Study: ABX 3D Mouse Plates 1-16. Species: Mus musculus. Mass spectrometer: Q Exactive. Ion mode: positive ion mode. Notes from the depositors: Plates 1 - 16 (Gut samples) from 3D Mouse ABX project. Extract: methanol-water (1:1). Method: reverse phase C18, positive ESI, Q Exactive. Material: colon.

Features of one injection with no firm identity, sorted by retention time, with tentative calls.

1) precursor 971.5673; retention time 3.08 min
strong (>30%): 70.0655 [C4H8N+] 86.0965 [C5H12N+] 185.0925 [C8H13N2O3+] 120.0808 [C8H10N+] 280.1653 [C14H22N3O3+] 72.0811 [C4H10N+]
medium (5-30%): 167.0814 [C8H11N2O2+] 157.0976 [C7H13N2O2+] 219.1491 [C13H19N2O+] 298.1764 116.0709 [C5H10NO2+] 247.1445 [C14H19N2O2+] 84.0810 [C5H10N+] 129.1018 [C6H13N2O+] 397.2466 110.0714 [C5H8N3+]
weak (<5%): 766.4930 [C35H64N11O8+] 213.0856 378.2961 172.1090 [C7H14N3O2+] 270.1827 115.0865 [C5H11N2O+] 50.0038
ID: Best ion formula, uncertain: C46H75N12O11+. Confidence 0.64.

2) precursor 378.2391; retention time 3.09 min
strong (>30%): 86.0966 [C5H12N+] 185.1650 [C10H21N2O+] 72.0811 [C4H10N+] 120.0808 [C8H10N+]
medium (5-30%): 361.1989 110.0713 [C5H8N3+] 213.1600 [C11H21N2O2+] 70.0655 [C4H8N+] 166.0866 [C9H12NO2+] 251.1501 233.1651 [C14H21N2O+] 279.1702 [C15H23N2O3+] 344.1718 219.1498 [C13H19N2O+] 302.1598
weak (<5%): 84.0808 [C5H10N+] 87.1000 233.1404
ID: Tentatively Val-Ile-Phe, CCC(C)C(NC(=O)C(N)C(C)C)C(=O)NC(Cc1ccccc1)C(=O)O or a related isomer (C20H31N3O4, [M+H]+). Likely class: Polypeptides. Confidence 0.52.
Chance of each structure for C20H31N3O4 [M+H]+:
  Val-Leu-Phe, CC(C)CC(NC(=O)C(N)C(C)C)C(=O)NC(Cc1ccccc1)C(=O)O 0.19
  Val-Ile-Phe, CCC(C)C(NC(=O)C(N)C(C)C)C(=O)NC(Cc1ccccc1)C(=O)O 0.08
  something else 0.73

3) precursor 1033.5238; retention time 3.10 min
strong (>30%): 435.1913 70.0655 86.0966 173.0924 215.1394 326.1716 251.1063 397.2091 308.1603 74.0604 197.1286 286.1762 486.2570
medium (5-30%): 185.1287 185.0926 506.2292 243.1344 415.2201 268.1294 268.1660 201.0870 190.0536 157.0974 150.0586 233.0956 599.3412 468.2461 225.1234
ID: Small ions: 173.0924 C7H13N2O3+, 157.0974 C7H13N2O2+, 86.0966 C5H12N+, 74.0604 C3H8NO+, 70.0655 C4H8N+. Commonly read as 86.0966 (leucine or isoleucine immonium), 70.0655 (proline immonium), though other structures fit.

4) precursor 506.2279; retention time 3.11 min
strong (>30%): 70.0655 [C4H8N+] 86.0966 [C5H12N+] 141.1024 [C7H13N2O+]
medium (5-30%): 120.0809 [C8H10N+] 169.0973 [C8H13N2O2+] 72.0812 [C4H10N+] 136.0757 [C8H10NO+] 84.0446 [C4H6NO+] 506.2274 [precursor] 104.0529 [C4H10NS+] 110.0714 [C5H8N3+] 150.0584 [C5H12NO2S+] 189.0872 [C7H13N2O4+] 229.1556 [C11H21N2O3+] 84.0810 [C5H10N+] 116.0708 [C5H10NO2+] 185.0920 [C8H13N2O3+] 251.1057 129.1025 [C6H13N2O+] 435.1917 [C17H31N4O7S+] 256.1298 [C11H18N3O4+] 101.0711 [C4H9N2O+] 190.0537 [C7H12NO3S+] 167.0817 [C8H11N2O2+] 74.0603 [C3H8NO+] 60.0449 [C2H6NO+] 159.0917 [C10H11N2+] 157.0976 [C7H13N2O2+]
ID: Best ion formula, uncertain: C20H36N5O8S+. Confidence 0.53.
Chance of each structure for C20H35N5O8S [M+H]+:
  CSCCC(NC(=O)C(NC(=O)C(CO)NC(=O)C1CCCN1C(=O)C(C)N)C(C)O)C(=O)O (in silico) 0.10
  something else 0.90

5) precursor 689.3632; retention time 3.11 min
strong (>30%): 86.0966 [C5H12N+] 159.0918 [C10H11N2+] 72.0811 [C4H10N+] 143.1181 [C7H15N2O+] 245.0924 [C13H13N2O3+] 171.1130 [C8H15N2O2+] 70.0655 [C4H8N+]
medium (5-30%): 258.1452 [C11H20N3O4+] 329.1822 211.1809 [C12H23N2O+] 262.1187 [C13H16N3O3+] 428.2511 [C19H34N5O6+] 400.2569 [C18H34N5O5+] 297.1552 239.1753 [C13H23N2O2+] 136.0759 [C8H10NO+] 315.1661 216.0981 [C8H14N3O4+] 120.0810 [C8H10N+] 110.0713 [C5H8N3+] 74.0603 [C3H8NO+] 201.1235 [C9H17N2O3+] 145.0607 [C5H9N2O3+] 84.0444 [C4H6NO+] 254.1142 183.1128 [C9H15N2O2+] 444.2251 199.1079 [C9H15N2O3+]
ID: Best ion formula, uncertain: C32H49N8O9+. Confidence 0.59.

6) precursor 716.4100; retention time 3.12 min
strong (>30%): 86.0966 [C5H12N+] 70.0655 [C4H8N+] 72.0811 [C4H10N+]
medium (5-30%): 716.4090 [precursor] 110.0714 [C5H8N3+] 603.3234 120.0811 [C8H10N+] 84.0811 [C5H10N+] 84.0447 [C4H6NO+] 136.0761 [C8H10NO+] 129.1025 [C6H13N2O+] 373.1965 101.0712 [C4H9N2O+] 532.2870 486.2808 102.0552 [C4H8NO2+] 419.2028 229.1187 199.1805 [C11H23N2O+] 171.1136 [C8H15N2O2+] 227.1759 [C12H23N2O2+] 147.0761 [C5H11N2O3+]
weak (<5%): 201.1236 [C9H17N2O3+] 74.0605 228.1352 401.1945 60.0449 185.1287
ID: C32H55N9NaO8+; most likely C32H55N9O8 as [M+Na]+. No structure assigned. This ion alone may not settle the call. Confidence 0.80.

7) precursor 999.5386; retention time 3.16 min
strong (>30%): 70.0655 [C4H8N+] 72.0810 [C4H10N+] 173.1289 [C8H17N2O2+]
medium (5-30%): 173.0927 [C7H13N2O3+] 201.1235 [C9H17N2O3+] 86.0965 [C5H12N+] 145.0970 [C6H13N2O2+] 104.0530 284.1618 [C13H22N3O4+] 247.0760 [C17H11O2+] 224.1032 [C10H14N3O3+] 138.0553 [C7H8NO2+] 254.1497 [C12H20N3O3+] 266.1846 355.1970 127.0873 [C6H11N2O+] 294.1802 302.1709 [C13H24N3O5+] 212.1389 [C10H18N3O2+] 84.0446 [C4H6NO+] 339.1652 169.1334 [C9H17N2O+] 204.0878 126.0546 [C6H8NO2+] 242.1143 [C10H16N3O4+] 419.1597 [C24H23N2O5+] 318.1125 [C20H16NO3+] 820.8718
ID: Best ion formula, uncertain: C54H75N6O12+. This ion alone may not settle the call. Confidence 0.51.

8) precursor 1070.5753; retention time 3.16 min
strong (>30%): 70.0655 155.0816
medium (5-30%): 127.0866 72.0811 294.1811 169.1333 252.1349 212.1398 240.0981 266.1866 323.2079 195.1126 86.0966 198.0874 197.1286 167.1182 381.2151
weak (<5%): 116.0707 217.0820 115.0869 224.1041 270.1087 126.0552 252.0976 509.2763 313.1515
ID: Small ions: 167.1182 C9H15N2O+, 155.0816 C7H11N2O2+, 86.0966 C5H12N+, 72.0811 C4H10N+, 70.0655 C4H8N+. Commonly read as 70.0655 (proline immonium), though other structures fit.

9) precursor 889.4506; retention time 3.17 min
strong (>30%): 86.0966 [C5H12N+] 243.1340 [C11H19N2O4+] 215.1397 [C10H19N2O3+] 300.1554 [C13H22N3O5+]
medium (5-30%): 70.0655 [C4H8N+] 217.0821 [C8H13N2O5+] 143.1181 [C7H15N2O+] 197.1288 [C10H17N2O2+] 187.0715 [C7H11N2O4+] 72.0811 [C4H10N+] 74.0604 [C3H8NO+] 171.1131 [C8H15N2O2+] 385.2455 102.0550 [C4H8NO2+] 136.0759 [C8H10NO+] 84.0447 [C4H6NO+] 245.0761 346.1246
weak (<5%): 199.0712 [C8H11N2O4+] 365.1808 254.1497 [C12H20N3O3+] 129.1023 [C6H13N2O+] 272.1593 120.0810 [C8H10N+] 187.1446 [C9H19N2O2+] 142.1227 [C8H16NO+] 413.2406 110.0713 [C5H8N3+]
ID: Best ion formula, uncertain: C38H65N8O16+. Confidence 0.71.

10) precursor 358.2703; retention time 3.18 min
strong (>30%): 86.0966 [C5H12N+] 199.1806 [C11H23N2O+]
medium (5-30%): 227.1756 [C12H23N2O2+] 245.1860 [C12H25N2O3+]
weak (<5%): 70.0655 [C4H8N+]
ID: C18H36N3O4+; most likely C18H35N3O4 as [M+H]+. No structure assigned. Confidence 0.99.
Chance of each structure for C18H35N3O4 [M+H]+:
  Leu-leu-leu, CC(C)CC(N)C(=O)NC(CC(C)C)C(=O)NC(CC(C)C)C(=O)O 0.15
  Ile-Ile-Ile, CCC(C)C(N)C(=O)NC(C(=O)NC(C(=O)O)C(C)CC)C(C)CC 0.04
  something else 0.81

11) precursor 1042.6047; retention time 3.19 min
strong (>30%): 120.0809 [C8H10N+] 70.0655 [C4H8N+] 185.0924 [C8H13N2O3+] 143.1181 [C7H15N2O+] 86.0965 [C5H12N+] 167.0817 [C8H11N2O2+]
medium (5-30%): 72.0811 [C4H10N+] 171.1131 [C8H15N2O2+] 280.1654 [C14H22N3O3+] 298.1761 [C14H24N3O4+] 157.0973 [C7H13N2O2+] 116.0707 [C5H10NO2+] 112.0869 [C5H10N3+] 314.1500 [C17H20N3O3+] 245.1286 [C14H17N2O2+] 217.1338 [C13H17N2O+] 270.1812 [C13H24N3O3+] 115.0865 [C5H11N2O+] 197.1034 [C8H13N4O2+] 273.1597 [C16H21N2O2+] 296.1725 [C13H22N5O3+] 332.1609 172.1069 185.1647 [C10H21N2O+] 255.1471
weak (<5%): 173.1285 [C8H17N2O2+] 318.1819 [C17H24N3O3+] 397.2447
ID: Best ion formula, uncertain: C49H80N13O12+. A better scan would help confirm this. Confidence 0.89.

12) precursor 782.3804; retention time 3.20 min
strong (>30%): 86.0966 [C5H12N+] 70.0655 [C4H8N+] 782.3832 [precursor] 72.0812 [C4H10N+]
medium (5-30%): 136.0764 [C8H10NO+] 120.0810 [C8H10N+] 110.0714 [C5H8N3+] 493.2748 380.1908 201.0871 426.1968 84.0810 [C5H10N+] 84.0444 [C4H6NO+] 173.0923 [C7H13N2O3+] 129.1022 [C6H13N2O+] 679.3505 157.1334 [C8H17N2O+] 539.2820 101.0707 [C4H9N2O+] 197.1293 [C10H17N2O2+] 243.1342 300.1559 454.2095 183.0768 [C8H11N2O3+] 323.1708 169.1335 [C9H17N2O+] 213.0875
weak (<5%): 102.0549 [C4H8NO2+]
ID: Best ion formula, uncertain: C35H53N9NaO10+. This ion alone may not settle the call. Confidence 0.73.

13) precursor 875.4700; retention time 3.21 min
strong (>30%): 86.0966 [C5H12N+] 70.0655 [C4H8N+] 300.1555 [C13H22N3O5+] 72.0811 [C4H10N+] 201.1236 [C9H17N2O3+]
medium (5-30%): 157.1339 [C8H17N2O+] 120.0809 [C8H10N+] 185.1288 [C9H17N2O2+] 229.1187 [C10H17N2O4+] 136.0758 [C8H10NO+] 215.1391 [C10H19N2O3+] 243.1337 [C11H19N2O4+] 542.2810 [C36H36N3O2+] 84.0809 [C5H10N+] 358.1617 [C15H24N3O7+] 102.0551 [C4H8NO2+] 84.0445 [C4H6NO+] 110.0712 [C5H8N3+] 129.1024 [C6H13N2O+] 429.1989 185.0919 [C8H13N2O3+]
weak (<5%): 385.2478 74.0602 [C3H8NO+] 197.1285 [C10H17N2O2+] 413.2414 296.1978 87.0556 104.0533
ID: Best ion formula, uncertain: C50H63N6O8+. This ion alone may not settle the call. Confidence 0.61.

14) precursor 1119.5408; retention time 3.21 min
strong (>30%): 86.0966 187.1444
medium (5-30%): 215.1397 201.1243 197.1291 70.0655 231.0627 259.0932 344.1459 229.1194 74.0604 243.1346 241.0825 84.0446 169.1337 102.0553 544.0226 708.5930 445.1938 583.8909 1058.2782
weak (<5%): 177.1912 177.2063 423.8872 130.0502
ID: Small ions: 102.0553 C4H8NO2+, 86.0966 C5H12N+, 84.0446 C4H6NO+, 74.0604 C3H8NO+, 70.0655 C4H8N+. Commonly read as 86.0966 (leucine or isoleucine immonium), though other structures fit.

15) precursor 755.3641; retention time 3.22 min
strong (>30%): 86.0966 [C5H12N+] 136.0759 [C8H10NO+]
medium (5-30%): 251.1029 [C12H15N2O4+] 330.1663 [C14H24N3O6+] 70.0655 [C4H8N+] 312.1552 [C14H22N3O5+] 197.1289 [C10H17N2O2+] 279.0975 [C13H15N2O5+] 215.1396 [C10H19N2O3+] 465.2346 249.1602 [C14H21N2O2+] 187.1443 [C9H19N2O2+] 493.2294 380.1455 277.1548 [C15H21N2O3+] 217.0824 72.0811 [C4H10N+] 263.1416 142.1226 [C8H16NO+]
weak (<5%): 392.1813 120.0810 [C8H10N+] 74.0602 [C3H8NO+] 110.0712 [C5H8N3+] 152.1073 150.0585 87.0999
ID: C34H55N6O11S+; most likely C34H54N6O11S as [M+H]+. No structure assigned. Confidence 0.85.
